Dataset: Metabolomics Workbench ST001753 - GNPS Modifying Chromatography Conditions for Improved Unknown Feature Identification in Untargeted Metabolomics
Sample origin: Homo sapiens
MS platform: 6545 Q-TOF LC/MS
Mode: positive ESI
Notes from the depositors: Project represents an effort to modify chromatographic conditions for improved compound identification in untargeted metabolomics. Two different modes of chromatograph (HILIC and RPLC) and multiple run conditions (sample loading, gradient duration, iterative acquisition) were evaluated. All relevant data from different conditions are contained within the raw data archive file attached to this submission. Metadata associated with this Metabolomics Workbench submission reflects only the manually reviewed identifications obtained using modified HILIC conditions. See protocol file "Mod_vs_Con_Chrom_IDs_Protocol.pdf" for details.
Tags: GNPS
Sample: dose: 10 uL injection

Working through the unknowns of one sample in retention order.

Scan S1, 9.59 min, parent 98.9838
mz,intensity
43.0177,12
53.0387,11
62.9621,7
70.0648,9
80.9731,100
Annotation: Tentative composition C2H4KO2+.
Structure candidates for C2H4O2 [M+K]+, most likely first: acetate, CC(=O)O: 0.27 | something else: 0.73
Peak formulas, by exact mass: 43.0177 C2H3O+ (HKO lost) | 62.9621 C2K+ (2 H2O lost) | 80.9731 C2H2KO+ (H2O lost)

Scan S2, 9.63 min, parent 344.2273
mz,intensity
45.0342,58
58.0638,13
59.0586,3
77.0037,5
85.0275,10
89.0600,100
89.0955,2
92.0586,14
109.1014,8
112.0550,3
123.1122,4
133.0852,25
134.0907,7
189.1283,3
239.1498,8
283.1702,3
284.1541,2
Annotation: Likely heptaethylene glycol, OCCOCCOCCOCCOCCOCCOCCO or a close isomer (C14H30O8, [M+NH4]+). Likely class: Organooxygen compounds.
Structure candidates for C14H30O8 [M+NH4]+, most likely first: heptaethylene glycol, OCCOCCOCCOCCOCCOCCOCCO: 0.43 | something else: 0.57
Peak formulas, by exact mass: 45.0342 C2H5O+ | 85.0275 C4H5O2+ | 89.0600 C4H9O2+ | 109.1014 C8H13+ | 133.0852 C6H13O3+

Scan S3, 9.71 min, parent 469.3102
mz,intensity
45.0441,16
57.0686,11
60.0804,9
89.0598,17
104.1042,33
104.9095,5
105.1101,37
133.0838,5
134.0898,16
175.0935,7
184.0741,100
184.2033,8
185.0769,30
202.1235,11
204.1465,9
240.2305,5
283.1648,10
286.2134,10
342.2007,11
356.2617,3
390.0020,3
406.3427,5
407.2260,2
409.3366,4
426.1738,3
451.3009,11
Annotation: Precursor loses H2O to 451.3009. By mass alone: 89.0598 C4H9O2+, 60.0804 C3H10N+. Commonly read as 89.0598 (polyethylene glycol unit), though other structures fit. No confident formula. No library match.

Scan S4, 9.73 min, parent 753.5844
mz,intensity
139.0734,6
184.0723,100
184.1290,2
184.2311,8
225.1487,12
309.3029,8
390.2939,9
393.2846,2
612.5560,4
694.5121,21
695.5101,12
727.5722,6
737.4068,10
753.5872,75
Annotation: Tentative composition C41H83N2NaO6P+.
Peak formulas, by exact mass: 139.0734 C6H12NaO2+ | 694.5121 C38H74NNaO6P+ (C3H9N lost) | 695.5101 C37H73N2NaO6P+ (C4H10 lost) | 753.5872 C41H83N2NaO6P+ precursor

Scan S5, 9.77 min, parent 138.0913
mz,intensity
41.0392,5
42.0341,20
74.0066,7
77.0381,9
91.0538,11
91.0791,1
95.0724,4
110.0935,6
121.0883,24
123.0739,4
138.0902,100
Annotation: [M]+ of C8H12NO; best candidate, uncertain: hydroxy-dimethyl-phenylazanium, C[N+](C)(O)c1ccccc1.
Structure candidates for C8H12NO [M]+, most likely first: hydroxy-dimethyl-phenylazanium, C[N+](C)(O)c1ccccc1: 0.52 | 1-hydroxy-3,4,5-trimethylpyridin-1-ium, Cc1c[n+](O)cc(C)c1C: 0.14 | 1-hydroxy-2,3,4-trimethylpyridin-1-ium, Cc1cc[n+](O)c(C)c1C: 0.04 | something else: 0.30
Peak formulas, by exact mass: 41.0392 C3H5+ (C5H7NO lost) | 42.0341 C2H4N+ (C6H8O lost) | 77.0381 C6H5+ (C2H7NO lost) | 91.0538 C7H7+ (CH5NO lost) | 121.0883 C8H11N+• | 138.0902 C8H12NO+ precursor

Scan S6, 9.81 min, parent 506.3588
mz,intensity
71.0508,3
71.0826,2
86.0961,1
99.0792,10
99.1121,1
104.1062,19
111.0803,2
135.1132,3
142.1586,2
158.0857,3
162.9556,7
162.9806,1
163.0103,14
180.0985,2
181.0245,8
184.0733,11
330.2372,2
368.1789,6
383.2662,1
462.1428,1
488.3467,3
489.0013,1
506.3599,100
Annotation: The ion is C26H53NO6P+. Likely class: Glycerophospholipids.
Peak formulas, by exact mass: 86.0961 C5H12N+ | 99.0792 C6H11O+ | 104.1062 C5H14NO+ | 111.0803 C7H11O+ | 142.1586 C9H20N+ | 488.3467 C26H51NO5P+ (H2O lost) | 506.3599 C26H53NO6P+ precursor

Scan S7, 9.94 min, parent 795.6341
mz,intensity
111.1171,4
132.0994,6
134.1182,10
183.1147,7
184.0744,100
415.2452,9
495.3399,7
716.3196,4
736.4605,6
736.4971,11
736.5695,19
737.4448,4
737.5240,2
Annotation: Tentative composition C44H89N2NaO6P+.
Peak formulas, by exact mass: 111.1171 C8H15+

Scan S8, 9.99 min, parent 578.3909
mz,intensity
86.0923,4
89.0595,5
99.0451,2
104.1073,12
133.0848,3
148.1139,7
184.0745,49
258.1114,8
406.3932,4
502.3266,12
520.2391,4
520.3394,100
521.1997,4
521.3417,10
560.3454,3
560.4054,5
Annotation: By mass alone: 104.1073 C5H14NO+. No confident formula. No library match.

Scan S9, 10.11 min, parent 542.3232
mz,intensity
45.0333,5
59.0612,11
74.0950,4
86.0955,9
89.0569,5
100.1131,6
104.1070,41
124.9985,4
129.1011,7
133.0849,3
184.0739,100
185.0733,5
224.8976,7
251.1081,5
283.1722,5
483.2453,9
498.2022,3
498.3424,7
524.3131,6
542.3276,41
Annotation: By mass alone: 104.1070 C5H14NO+, 86.0955 C5H12N+. Commonly read as 104.1070 (choline), though other structures fit. No confident formula. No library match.

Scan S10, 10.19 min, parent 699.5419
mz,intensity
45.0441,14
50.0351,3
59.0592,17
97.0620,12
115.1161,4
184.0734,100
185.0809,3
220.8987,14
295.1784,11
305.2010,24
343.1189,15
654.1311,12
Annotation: Tentative composition C37H77N2NaO6P+. Likely class: Sphingolipids. This ion alone may not settle the call.
Peak formulas, by exact mass: 97.0620 C4H10NaO+

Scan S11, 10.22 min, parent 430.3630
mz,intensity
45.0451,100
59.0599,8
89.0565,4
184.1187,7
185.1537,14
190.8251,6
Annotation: Formula candidates: C23H48N3O4+, score 0.54. The first would be C23H47N3O4 as [M+H]+. Assuming C23H48N3O4+: fragments: 185.1537 C11H21O2+, 59.0599 C2H7N2+. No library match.

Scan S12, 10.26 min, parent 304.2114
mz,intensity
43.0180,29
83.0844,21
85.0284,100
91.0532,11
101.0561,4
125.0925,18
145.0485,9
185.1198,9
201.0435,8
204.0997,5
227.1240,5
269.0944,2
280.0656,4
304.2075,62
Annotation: Formula candidates: C15H30NO5+, score 0.64. Assuming C15H30NO5+: peaks explained: 145.0485 C6H9O4+, 91.0532 C7H7+, 85.0284 C4H5O2+, 83.0844 C6H11+, 43.0180 C2H3O+. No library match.

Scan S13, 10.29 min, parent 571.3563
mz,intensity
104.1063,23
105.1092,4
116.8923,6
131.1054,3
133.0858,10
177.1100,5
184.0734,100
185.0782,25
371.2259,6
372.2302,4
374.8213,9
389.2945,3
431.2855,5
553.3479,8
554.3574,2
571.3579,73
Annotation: By mass alone: 133.0858 C6H13O3+, 104.1063 C5H14NO+. Commonly read as 104.1063 (choline), though other structures fit. No confident formula. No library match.

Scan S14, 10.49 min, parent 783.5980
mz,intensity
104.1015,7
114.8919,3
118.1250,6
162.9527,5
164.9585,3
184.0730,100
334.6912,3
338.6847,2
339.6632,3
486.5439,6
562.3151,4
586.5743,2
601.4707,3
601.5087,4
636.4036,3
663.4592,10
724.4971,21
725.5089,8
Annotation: Tentative composition C44H84N2O7P+.
Peak formulas, by exact mass: 162.9527 C2N2O5P+

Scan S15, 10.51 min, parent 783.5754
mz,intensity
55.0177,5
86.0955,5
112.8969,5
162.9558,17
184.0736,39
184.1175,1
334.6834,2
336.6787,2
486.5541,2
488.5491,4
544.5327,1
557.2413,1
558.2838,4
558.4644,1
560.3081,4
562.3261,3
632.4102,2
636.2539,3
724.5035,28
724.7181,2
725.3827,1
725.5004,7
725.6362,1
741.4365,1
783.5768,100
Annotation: Precursor loses C3H9N to 724.5035. By mass alone: 86.0955 C5H12N+, 55.0177 C3H3O+. No confident formula. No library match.

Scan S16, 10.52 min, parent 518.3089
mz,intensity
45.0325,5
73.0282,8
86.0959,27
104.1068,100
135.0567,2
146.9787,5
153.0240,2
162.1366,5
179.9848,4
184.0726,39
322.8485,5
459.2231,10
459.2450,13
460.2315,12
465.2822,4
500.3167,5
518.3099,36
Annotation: By mass alone: 104.1068 C5H14NO+, 86.0959 C5H12N+, 73.0282 C3H5O2+, 45.0325 C2H5O+. Commonly read as 104.1068 (choline), though other structures fit. No confident formula. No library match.

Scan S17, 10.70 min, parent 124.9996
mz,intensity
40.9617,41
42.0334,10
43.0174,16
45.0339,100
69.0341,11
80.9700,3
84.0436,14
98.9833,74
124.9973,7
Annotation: Likely formula C2H5O4P ([M+H]+, ion C2H6O4P+).
Structure candidates, most likely first: O=P1(O)OCCO1 as [M+H]+: 0.21 | 2-Hydroxyethyl phosphate, O=P(O)(O)OCCO as [M+H-H2O]+: 0.08 | something else: 0.71
Peak formulas, by exact mass: 43.0174 C2H3O+ (H3O3P lost) | 45.0339 C2H5O+ (HPO3 lost) | 98.9833 H4O4P+ (C2H2 lost)

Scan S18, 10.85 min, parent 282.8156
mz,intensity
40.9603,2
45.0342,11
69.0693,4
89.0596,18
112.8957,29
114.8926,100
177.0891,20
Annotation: Likely inorganic or metal-containing ion.

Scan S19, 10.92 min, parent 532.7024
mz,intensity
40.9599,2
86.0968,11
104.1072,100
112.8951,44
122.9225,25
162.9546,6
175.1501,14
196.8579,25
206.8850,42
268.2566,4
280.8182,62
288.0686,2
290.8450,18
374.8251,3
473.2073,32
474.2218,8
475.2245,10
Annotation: Likely inorganic or metal-containing ion.
